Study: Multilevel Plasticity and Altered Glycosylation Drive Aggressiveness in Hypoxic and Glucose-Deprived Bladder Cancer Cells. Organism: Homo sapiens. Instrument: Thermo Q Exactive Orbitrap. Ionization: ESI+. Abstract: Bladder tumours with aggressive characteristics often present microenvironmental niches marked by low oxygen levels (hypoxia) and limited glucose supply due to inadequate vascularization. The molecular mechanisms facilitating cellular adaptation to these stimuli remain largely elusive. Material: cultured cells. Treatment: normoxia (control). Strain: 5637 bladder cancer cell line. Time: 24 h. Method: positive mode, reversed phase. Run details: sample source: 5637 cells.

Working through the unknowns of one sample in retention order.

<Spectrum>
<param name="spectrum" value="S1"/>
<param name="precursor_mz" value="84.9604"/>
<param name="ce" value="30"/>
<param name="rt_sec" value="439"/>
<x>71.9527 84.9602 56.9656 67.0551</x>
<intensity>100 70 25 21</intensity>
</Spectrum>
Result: Reads as inorganic or metal-containing ion.

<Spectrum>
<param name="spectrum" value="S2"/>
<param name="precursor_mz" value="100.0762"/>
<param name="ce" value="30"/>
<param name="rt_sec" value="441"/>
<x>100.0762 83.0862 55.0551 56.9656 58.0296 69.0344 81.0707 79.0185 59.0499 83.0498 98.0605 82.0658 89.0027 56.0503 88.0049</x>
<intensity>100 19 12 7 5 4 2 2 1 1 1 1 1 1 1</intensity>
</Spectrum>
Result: Ion formula probably C5H10NO+. The spectrum may be mixed.

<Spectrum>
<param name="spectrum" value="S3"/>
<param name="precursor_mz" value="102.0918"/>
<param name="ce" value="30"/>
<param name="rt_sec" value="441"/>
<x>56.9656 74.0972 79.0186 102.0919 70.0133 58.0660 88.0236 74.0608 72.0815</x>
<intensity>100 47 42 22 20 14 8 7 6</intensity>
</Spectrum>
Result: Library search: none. No formula scored well. Neutral losses: CO to 74.0972. Small ions: 74.0972 C4H12N+, 74.0608 C3H8NO+, 72.0815 C4H10N+, 58.0660 C3H8N+. The spectrum may be mixed.

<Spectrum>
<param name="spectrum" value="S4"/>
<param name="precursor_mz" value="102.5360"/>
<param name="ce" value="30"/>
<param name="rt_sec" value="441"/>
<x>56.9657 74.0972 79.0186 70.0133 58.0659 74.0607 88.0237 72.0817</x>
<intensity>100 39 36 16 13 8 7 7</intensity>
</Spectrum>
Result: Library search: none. No formula scored well. The spectrum may be mixed.

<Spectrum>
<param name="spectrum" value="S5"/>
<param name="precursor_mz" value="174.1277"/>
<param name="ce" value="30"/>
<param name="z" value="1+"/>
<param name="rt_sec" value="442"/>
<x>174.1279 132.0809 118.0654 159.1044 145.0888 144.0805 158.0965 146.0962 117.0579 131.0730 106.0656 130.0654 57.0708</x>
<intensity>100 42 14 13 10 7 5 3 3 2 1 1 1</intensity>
<label>"precursor" "C9H10N+ (C3H6 lost)" "C8H8N+ (C4H8 lost)" "C11H13N+•" "C10H11N+•" "C10H10N+ (C2H6 lost)" "C11H12N+ (CH4 lost)" "C10H12N+ (C2H4 lost)" "" "" "" "" ""</label>
</Spectrum>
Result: [M+H]+ of C12H15N, probably 2,2,4-Trimethyl-1,2-dihydroquinoline, CC1=CC(C)(C)Nc2ccccc21. Class: Quinolines and derivatives.
Candidates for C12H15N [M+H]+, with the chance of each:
2,2,4-Trimethyl-1,2-dihydroquinoline, CC1=CC(C)(C)Nc2ccccc21, p=0.88
something else, p=0.12

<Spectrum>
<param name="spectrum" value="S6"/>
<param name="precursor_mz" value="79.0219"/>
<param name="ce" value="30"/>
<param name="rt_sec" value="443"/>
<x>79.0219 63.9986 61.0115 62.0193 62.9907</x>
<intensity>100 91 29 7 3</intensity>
<label>"precursor" "" "C2H5S+ (H2O lost)" "" ""</label>
</Spectrum>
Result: Ion formula probably C2H7OS+.
Candidates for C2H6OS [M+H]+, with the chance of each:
Dimethyl sulfoxide, C[S+](C)[O-], p=0.41
2-Mercaptoethanol, OCCS, p=0.04
something else, p=0.55

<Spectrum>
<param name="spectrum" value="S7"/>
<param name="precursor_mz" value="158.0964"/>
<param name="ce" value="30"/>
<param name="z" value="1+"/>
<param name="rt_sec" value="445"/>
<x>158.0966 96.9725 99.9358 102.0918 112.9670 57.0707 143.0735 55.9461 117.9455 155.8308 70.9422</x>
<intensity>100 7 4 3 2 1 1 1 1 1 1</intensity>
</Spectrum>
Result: Ion formula probably C11H12N+. Possibly formed in the source.

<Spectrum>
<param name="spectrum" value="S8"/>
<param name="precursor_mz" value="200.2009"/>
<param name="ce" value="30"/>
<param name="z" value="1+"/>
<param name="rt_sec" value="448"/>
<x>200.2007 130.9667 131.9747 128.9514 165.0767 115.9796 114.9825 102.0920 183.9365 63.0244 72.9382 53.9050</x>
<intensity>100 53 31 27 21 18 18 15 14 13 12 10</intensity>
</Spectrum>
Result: Ion formula probably C12H26NO+. This scan alone may not settle the call. Much of the strong signal is not assigned to this ion.
